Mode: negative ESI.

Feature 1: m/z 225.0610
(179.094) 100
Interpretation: Tentative composition C7H13O8-. This scan alone may not settle the call. Some main peaks are unassigned, so the spectrum may be mixed. Elutes at 33.1 min. Energy setting: 35.

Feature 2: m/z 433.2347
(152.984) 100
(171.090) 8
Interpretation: Tentative composition C21H38O7P-. This scan alone may not settle the call. Elutes at 33.1 min. Energy setting: 35.

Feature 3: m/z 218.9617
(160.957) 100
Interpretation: [M-H]- of C8H6Cl2O3; a weak lead is 2,4-Dichlorophenoxyacetic acid, O=C(O)COc1ccc(Cl)cc1Cl or something close to it. Likely class: Benzene and substituted derivatives. Confidence 0.66. Elutes at 33.1 min. Energy setting: 35.
Possible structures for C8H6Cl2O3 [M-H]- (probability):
  35% 2,4-Dichlorophenoxyacetic acid, O=C(O)COc1ccc(Cl)cc1Cl
  65% other
Peak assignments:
  m/z 160.957 C6H3Cl2O- (loss of C2H2O2)

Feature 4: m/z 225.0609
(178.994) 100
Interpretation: Tentative composition C7H13O8-. This scan alone may not settle the call. Some main peaks are unassigned, so the spectrum may be mixed. Elutes at 33.2 min. Energy setting: 35.

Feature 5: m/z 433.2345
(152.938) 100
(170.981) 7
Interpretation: Tentative composition C21H38O7P-. This scan alone may not settle the call. Some main peaks are unassigned, so the spectrum may be mixed. Elutes at 33.2 min. Energy setting: 35.

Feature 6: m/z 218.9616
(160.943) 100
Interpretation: Tentative composition C8H5Cl2O3-. This scan alone may not settle the call. Some main peaks are unassigned, so the spectrum may be mixed. Elutes at 33.2 min. Energy setting: 35.

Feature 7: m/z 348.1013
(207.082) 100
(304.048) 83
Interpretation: [M-H]- of C16H19N3O4S; a weak lead is Ampicillin, CC1(C)SC2C(NC(=O)C(N)c3ccccc3)C(=O)N2C1C(=O)O or something close to it. This scan alone may not settle the call. Confidence 0.56. Elutes at 33.2 min. Energy setting: 35.
Possible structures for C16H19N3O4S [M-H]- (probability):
  56% Ampicillin, CC1(C)SC2C(NC(=O)C(N)c3ccccc3)C(=O)N2C1C(=O)O
  6% CC1(C)SC2CN(NC(=O)Cc3ccccc3)C(=O)N2C1C(=O)O
  6% Penicillin T, CC1(C)SC2C(NC(=O)Cc3ccc(N)cc3)C(=O)N2C1C(=O)O
  4% cephradine, CC1=C(C(=O)O)N2C(=O)C(NC(=O)C(N)C3=CCC=CC3)C2SC1
  28% other

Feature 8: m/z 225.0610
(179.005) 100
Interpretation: Tentative composition C7H13O8-. This scan alone may not settle the call. Some main peaks are unassigned, so the spectrum may be mixed. Elutes at 33.2 min. Energy setting: 35.

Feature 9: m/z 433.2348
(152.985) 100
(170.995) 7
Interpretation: Tentative composition C21H38O7P-. This scan alone may not settle the call. Some main peaks are unassigned, so the spectrum may be mixed. Elutes at 33.2 min. Energy setting: 35.

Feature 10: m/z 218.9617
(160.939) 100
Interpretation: The ion is C8H5Cl2O3-. This scan alone may not settle the call. Some main peaks are unassigned, so the spectrum may be mixed. Elutes at 33.2 min. Energy setting: 35.

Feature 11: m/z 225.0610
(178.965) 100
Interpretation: Tentative composition C7H13O8-. This scan alone may not settle the call. Some main peaks are unassigned, so the spectrum may be mixed. Elutes at 33.2 min. Energy setting: 35.

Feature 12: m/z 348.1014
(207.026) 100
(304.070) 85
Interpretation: [M-H]- of C16H19N3O4S; a weak lead is Ampicillin, CC1(C)SC2C(NC(=O)C(N)c3ccccc3)C(=O)N2C1C(=O)O or something close to it. This scan alone may not settle the call. Confidence 0.56. Elutes at 33.2 min. Energy setting: 35.
Possible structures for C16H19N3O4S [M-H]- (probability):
  56% Ampicillin, CC1(C)SC2C(NC(=O)C(N)c3ccccc3)C(=O)N2C1C(=O)O
  6% CC1(C)SC2CN(NC(=O)Cc3ccccc3)C(=O)N2C1C(=O)O
  6% Penicillin T, CC1(C)SC2C(NC(=O)Cc3ccc(N)cc3)C(=O)N2C1C(=O)O
  4% cephradine, CC1=C(C(=O)O)N2C(=O)C(NC(=O)C(N)C3=CCC=CC3)C2SC1
  28% other

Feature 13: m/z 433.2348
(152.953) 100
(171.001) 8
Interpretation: Tentative composition C21H38O7P-. This scan alone may not settle the call. Some main peaks are unassigned, so the spectrum may be mixed. Elutes at 33.2 min. Energy setting: 35.

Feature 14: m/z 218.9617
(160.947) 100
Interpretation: The ion is C8H5Cl2O3-. This scan alone may not settle the call. Some main peaks are unassigned, so the spectrum may be mixed. Elutes at 33.2 min. Energy setting: 35.

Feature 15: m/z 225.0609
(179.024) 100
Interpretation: Tentative composition C7H13O8-. This scan alone may not settle the call. Some main peaks are unassigned, so the spectrum may be mixed. Elutes at 33.2 min. Energy setting: 35.

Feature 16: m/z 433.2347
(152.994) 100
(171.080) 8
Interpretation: Tentative composition C21H38O7P-. Some main peaks are unassigned, so the spectrum may be mixed. Elutes at 33.3 min. Energy setting: 35.

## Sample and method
Listed for the study as a whole: Jatropha curcas, blank sample
MS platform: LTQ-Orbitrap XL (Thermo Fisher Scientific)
Sample metadata: isolate: KDRI2022_SE15_JC0002; dev stage: stage 2; tissue: fruit; organism: Jatropha curcas
Data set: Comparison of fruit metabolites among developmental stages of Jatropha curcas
